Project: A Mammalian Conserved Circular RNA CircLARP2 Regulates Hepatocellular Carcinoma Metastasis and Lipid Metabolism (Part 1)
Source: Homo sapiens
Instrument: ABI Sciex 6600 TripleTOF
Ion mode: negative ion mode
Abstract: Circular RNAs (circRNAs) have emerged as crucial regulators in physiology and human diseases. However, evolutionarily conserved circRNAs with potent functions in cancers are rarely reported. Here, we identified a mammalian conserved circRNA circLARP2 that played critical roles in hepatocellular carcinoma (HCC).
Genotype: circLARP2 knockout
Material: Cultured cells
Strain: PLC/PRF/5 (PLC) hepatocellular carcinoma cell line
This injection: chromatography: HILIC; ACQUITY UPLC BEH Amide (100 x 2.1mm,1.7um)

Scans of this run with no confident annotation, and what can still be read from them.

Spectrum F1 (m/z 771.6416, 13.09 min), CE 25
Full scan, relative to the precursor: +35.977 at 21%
78.9581 14
168.0429 41 C4H11NO4P-
255.2352 2
281.2498 25 C18H33O2-
282.2551 4
283.2657 5 C18H35O2-
301.7517 2
309.2808 13 C20H37O2-
311.2968 6 C20H39O2-
337.3078 3
480.3109 2
491.3305 4
540.9675 2
771.6420 100 C44H88N2O6P- precursor
Call: Probably SM 39:1;O2, C44H89N2O6P, as [M-H]-. This scan alone may not settle the call.

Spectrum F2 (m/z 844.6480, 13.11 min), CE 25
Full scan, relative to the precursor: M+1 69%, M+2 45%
78.9583 17 O3P-
152.9955 38 C3H6O5P-
281.2505 26 C18H33O2-
335.2963 38 C22H39O2-
337.3128 34 C22H41O2-
339.3289 37
367.3598 24 C24H47O2-
475.3238 15
503.3563 17
646.6212 15
757.5754 45 C43H82O8P- (C4H9NO lost)
784.6362 35
808.6671 24
844.6461 100 C47H91NO9P- precursor
Call: Likely formula C46H90NO7P ([M+HCOO]-, ion C47H91NO9P-). This scan alone may not settle the call.

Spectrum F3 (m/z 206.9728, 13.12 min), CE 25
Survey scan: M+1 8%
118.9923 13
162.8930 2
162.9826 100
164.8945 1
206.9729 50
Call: Likely inorganic or metal-containing ion.

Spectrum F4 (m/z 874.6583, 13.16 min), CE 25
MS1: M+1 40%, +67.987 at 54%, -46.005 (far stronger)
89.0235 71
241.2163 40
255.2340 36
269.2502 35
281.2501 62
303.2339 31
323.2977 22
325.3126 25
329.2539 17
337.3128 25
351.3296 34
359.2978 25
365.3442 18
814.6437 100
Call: The ion is C48H93NO10P-.

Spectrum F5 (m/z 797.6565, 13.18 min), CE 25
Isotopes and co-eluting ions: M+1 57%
78.9582 17
109.0223 1
168.0429 40 C4H11NO4P-
174.9818 1
281.2493 2 C18H33O2-
282.2507 1
330.7075 1
335.2983 1
337.3109 1
414.5006 1
472.8098 1
797.6575 100 C46H90N2O6P- precursor
Call: Probably SM 41:2;O2, C46H91N2O6P, as [M-H]-.

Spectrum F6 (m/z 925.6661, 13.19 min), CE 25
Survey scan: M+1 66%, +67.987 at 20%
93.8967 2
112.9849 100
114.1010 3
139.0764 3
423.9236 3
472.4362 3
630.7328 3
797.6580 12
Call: Tentatively the lipid SM 42:2;O2 (C47H93N2O6P, [M+CF3COO]-). This ion alone may not settle the call.

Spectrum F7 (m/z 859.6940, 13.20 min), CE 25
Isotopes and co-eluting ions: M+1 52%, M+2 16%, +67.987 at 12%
78.9582 8
122.9846 1
168.0429 22 C4H11NO4P-
799.6727 100 C46H92N2O6P- (C2H4O2 lost)
Call: Likely formula C47H95N2O6P ([M+HCOO]-, ion C48H96N2O8P-).

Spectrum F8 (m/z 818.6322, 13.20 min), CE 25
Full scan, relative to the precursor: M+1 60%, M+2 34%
118.8745 8
119.0349 12 C4H7O4-
255.2340 97 C16H31O2-
281.2495 100 C18H33O2-
283.2648 20 C18H35O2-
309.2806 11 C20H37O2-
311.2983 15
329.2515 35
620.5969 12
648.8990 10
651.3463 11
758.6098 100 C43H85NO7P- (C2H4O2 lost)
782.6497 24
818.6291 88 C45H89NO9P- precursor
Call: Tentatively the lipid PC O-36:1 (C44H88NO7P, [M+HCOO]-).

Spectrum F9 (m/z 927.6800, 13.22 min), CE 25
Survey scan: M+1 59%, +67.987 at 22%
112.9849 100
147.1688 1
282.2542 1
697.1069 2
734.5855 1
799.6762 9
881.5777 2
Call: The ion is C49H97N2NaO10P-. This ion alone may not settle the call.

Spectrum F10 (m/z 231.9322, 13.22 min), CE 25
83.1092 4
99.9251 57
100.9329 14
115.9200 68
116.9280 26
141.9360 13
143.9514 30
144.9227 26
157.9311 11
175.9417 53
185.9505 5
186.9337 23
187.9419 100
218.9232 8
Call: Likely inorganic or metal-containing ion.

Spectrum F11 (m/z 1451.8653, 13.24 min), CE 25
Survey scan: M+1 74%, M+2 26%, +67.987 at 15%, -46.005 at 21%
80.0089 72
83.1157 78
218.8940 77
234.9462 79
288.1837 78 C15H23F3N2-•
840.0285 88
1359.8544 100
Call: Tentative composition C70H126F3N2O25-. This ion alone may not settle the call.

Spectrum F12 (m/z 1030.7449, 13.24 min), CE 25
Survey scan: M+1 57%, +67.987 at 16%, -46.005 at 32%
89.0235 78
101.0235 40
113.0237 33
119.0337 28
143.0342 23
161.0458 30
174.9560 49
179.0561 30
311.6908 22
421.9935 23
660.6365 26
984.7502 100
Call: The ion is C56H104NO15-.

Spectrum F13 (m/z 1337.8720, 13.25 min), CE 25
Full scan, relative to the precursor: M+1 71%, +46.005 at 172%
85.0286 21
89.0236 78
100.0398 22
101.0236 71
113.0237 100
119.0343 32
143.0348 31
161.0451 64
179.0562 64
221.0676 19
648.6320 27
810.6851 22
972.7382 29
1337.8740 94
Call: The ion is C68H125N2O23-.

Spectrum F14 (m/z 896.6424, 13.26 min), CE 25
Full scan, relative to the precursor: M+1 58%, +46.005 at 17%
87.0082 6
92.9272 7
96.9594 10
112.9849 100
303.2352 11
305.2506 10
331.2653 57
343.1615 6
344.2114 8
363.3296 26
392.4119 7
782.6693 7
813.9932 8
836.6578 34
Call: Tentative composition C48H92NNaO10P-. This ion alone may not settle the call.

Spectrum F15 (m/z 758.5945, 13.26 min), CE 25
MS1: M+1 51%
103.0832 6
112.9848 100
255.2340 70 C16H31O2-
275.0830 7
281.2495 47 C18H33O2-
283.2642 16 C18H35O2-
311.2976 25
318.2724 7
Call: The ion is C44H81NNaO7-. This ion alone may not settle the call.

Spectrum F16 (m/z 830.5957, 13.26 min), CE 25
89.0234 15
101.0236 11
113.0235 6
119.0342 7
143.0363 4 C6H7O4-
281.2497 100 C18H33O2-
283.2439 25 C21H31-
327.2343 56 C22H31O2-
520.3805 9
620.6075 6
621.5974 8
622.6035 21
770.5740 25 C43H81NO8P- (C2H4O2 lost)
784.6609 26
Call: Likely formula C44H84NO8P ([M+HCOO]-, ion C45H85NO10P-). This scan alone may not settle the call. The spectrum may be mixed.

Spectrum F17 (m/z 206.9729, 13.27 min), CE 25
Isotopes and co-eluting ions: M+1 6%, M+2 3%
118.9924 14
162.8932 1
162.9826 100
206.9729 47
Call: Likely inorganic or metal-containing ion.

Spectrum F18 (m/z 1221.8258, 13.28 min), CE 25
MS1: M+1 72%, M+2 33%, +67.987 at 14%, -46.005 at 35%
89.0237 38 C3H5O3-
100.0397 13 C4H6NO2-
101.0237 64
113.0235 22
119.0344 32 C4H7O4-
143.0345 22 C6H7O4-
161.0451 25 C6H9O5-
179.0565 14 C6H11O6-
202.0715 22
262.0955 19
304.1055 21 C12H18NO8-
972.7379 37 C54H102NO13-
1133.6797 12
1175.8198 100 C62H115N2O18- (CH2O2 lost)
Call: Tentative composition C63H117N2O20-. This ion alone may not settle the call.

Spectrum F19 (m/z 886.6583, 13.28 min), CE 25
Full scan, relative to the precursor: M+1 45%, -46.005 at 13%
112.9851 33
168.0424 28 C8H8O4-•
208.7626 10
253.2180 36 C16H29O2-
279.2333 13 C18H31O2-
281.2491 93 C18H33O2-
335.2967 23 C22H39O2-
337.3128 37 C22H41O2-
363.3266 11
365.3431 11 C24H45O2-
379.3537 13
436.9112 11
546.3766 11
826.6652 100
Call: The ion is C49H93NO10P-.

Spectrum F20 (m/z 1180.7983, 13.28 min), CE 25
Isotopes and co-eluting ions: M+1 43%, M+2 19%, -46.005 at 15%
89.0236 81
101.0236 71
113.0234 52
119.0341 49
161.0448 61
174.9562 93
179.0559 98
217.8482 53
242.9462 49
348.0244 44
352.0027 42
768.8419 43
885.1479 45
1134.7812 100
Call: Tentative composition C61H114NO20-.

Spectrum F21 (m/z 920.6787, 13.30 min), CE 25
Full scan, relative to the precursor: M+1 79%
119.9473 10
283.2430 46
303.2351 29
327.2346 73 C22H31O2-
329.2502 80 C22H33O2-
532.4162 10 C29H59NO5P-
548.4088 13 C29H59NO6P-
550.4260 16 C29H61NO6P-
650.0051 8
709.7441 10
860.6562 100 C51H91NO7P- (C2H4O2 lost)
Call: Probably PC O-44:6, C52H94NO7P, as [M+HCOO]-.

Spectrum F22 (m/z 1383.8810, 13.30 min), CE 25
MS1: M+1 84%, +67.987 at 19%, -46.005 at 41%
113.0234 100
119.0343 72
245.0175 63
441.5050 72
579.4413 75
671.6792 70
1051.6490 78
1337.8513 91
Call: Tentative composition C69H127N2O25-. This scan alone may not settle the call.

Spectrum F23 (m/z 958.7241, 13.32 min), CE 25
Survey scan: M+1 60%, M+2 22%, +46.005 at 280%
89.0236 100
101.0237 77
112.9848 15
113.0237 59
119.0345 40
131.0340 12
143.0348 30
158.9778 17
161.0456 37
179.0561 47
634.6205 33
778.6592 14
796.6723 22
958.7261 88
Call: The ion is C53H100NO13-.

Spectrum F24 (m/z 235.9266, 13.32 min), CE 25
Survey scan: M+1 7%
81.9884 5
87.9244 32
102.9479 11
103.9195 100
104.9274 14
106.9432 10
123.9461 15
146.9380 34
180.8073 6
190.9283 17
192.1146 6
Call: Likely inorganic or metal-containing ion.

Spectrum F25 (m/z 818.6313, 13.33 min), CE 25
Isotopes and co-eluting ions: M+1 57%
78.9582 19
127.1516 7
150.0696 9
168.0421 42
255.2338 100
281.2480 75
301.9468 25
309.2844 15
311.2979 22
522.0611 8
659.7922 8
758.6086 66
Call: The ion is C45H89NO9P-. This scan alone may not settle the call.

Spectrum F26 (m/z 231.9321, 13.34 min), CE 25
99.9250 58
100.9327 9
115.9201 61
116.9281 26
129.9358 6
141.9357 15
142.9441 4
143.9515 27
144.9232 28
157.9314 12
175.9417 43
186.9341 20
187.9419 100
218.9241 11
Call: Likely inorganic or metal-containing ion.

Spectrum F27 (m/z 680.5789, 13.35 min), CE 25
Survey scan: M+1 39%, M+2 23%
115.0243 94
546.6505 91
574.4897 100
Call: Tentative composition C42H79ClNO3-. This ion alone may not settle the call.

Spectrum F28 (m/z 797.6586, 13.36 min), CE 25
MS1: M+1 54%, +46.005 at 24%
78.9581 17
147.0638 2
168.0429 43 C4H11NO4P-
281.2495 4 C18H33O2-
332.8327 2
335.2941 2
524.3453 3
533.4612 2
580.8123 2
797.6575 100 C46H90N2O6P- precursor
Call: Probably SM 41:2;O2, C46H91N2O6P, as [M-H]-.

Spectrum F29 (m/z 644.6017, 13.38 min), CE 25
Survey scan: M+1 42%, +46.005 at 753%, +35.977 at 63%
235.2064 17
237.2234 4 C16H29O-
261.2236 16 C18H29O-
264.2338 4 C17H30NO-
347.3334 14 C24H43O-
364.3579 14
365.3423 11
388.3600 15 C26H46NO-
390.3755 64 C26H48NO-
406.3722 10
596.5775 6
612.5747 8 C41H74NO2- (CH4O lost)
614.5889 14 C41H76NO2- (CH2O lost)
644.6007 100 C42H78NO3- precursor
Call: Tentatively the lipid Cer 42:3;O2 (C42H79NO3, [M-H]-).
